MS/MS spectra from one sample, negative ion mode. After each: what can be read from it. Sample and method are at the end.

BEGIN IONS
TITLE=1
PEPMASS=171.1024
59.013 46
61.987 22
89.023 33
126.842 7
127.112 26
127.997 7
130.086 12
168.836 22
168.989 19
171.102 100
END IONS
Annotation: Ion formula probably C9H15O3-. The call may need more than this one scan. The spectrum may be mixed. RT 14.9 min. CE 24.
Assigned peaks: m/z 59.013 C2H3O2-; m/z 89.023 C3H5O3- (loss of C6H10); m/z 127.112 C8H15O- (loss of CO2); m/z 171.102 precursor

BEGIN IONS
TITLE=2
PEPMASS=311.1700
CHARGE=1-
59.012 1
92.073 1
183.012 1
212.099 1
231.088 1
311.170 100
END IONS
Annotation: Ion formula probably C17H27O3S-. A better scan would help confirm this. RT 14.9 min. CE 24.

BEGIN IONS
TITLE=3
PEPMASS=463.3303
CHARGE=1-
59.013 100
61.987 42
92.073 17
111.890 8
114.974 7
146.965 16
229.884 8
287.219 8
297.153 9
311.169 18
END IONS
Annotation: Unassigned. RT 14.9 min. CE 24.

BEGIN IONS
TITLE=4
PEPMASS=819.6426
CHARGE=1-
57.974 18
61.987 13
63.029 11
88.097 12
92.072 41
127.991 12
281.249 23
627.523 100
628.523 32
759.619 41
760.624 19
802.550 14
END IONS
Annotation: Mass differences fit C2H4O2 to 759.619. RT 14.9 min. CE 24.

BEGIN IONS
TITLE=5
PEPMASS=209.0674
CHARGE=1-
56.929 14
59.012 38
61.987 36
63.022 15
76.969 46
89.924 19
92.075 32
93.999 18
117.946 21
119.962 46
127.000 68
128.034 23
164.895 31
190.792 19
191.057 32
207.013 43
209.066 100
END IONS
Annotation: Mass differences fit H2O to 191.057. RT 15.0 min. CE 24.

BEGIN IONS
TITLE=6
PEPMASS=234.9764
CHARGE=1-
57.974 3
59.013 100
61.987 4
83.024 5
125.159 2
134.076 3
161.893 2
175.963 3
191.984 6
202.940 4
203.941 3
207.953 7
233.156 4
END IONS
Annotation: Tentative formulas, best first: C6H4ClN2O6- 0.62. Assuming C6H4ClN2O6-: assigned ions: 83.024 C3H3N2O-, 59.013 C2H3O2-. RT 15.0 min. CE 24.

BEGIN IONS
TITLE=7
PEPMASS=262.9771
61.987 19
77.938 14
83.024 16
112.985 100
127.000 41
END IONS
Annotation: Reads as inorganic or metal-containing ion. RT 15.0 min. CE 24.

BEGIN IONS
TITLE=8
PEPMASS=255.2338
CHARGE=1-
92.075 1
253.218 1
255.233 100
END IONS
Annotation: Ion C16H31O2-, likely [M-H]- of C16H32O2; structure open. RT 15.0 min. CE 24.

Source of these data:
Organism or sample type: Homo sapiens
Acquired on: Thermo Q Exactive Orbitrap
Study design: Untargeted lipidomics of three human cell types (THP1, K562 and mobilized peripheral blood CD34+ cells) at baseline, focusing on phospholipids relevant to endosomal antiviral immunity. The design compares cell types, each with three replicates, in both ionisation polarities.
Sample: strain: mobilized peripheral blood CD34+ cells; material: cultured cells; chromatography: Reversed phase; ACQUITY UPLC HSS T3 (150 x 2.1mm,1.8um); group: mPB-CD34+
Data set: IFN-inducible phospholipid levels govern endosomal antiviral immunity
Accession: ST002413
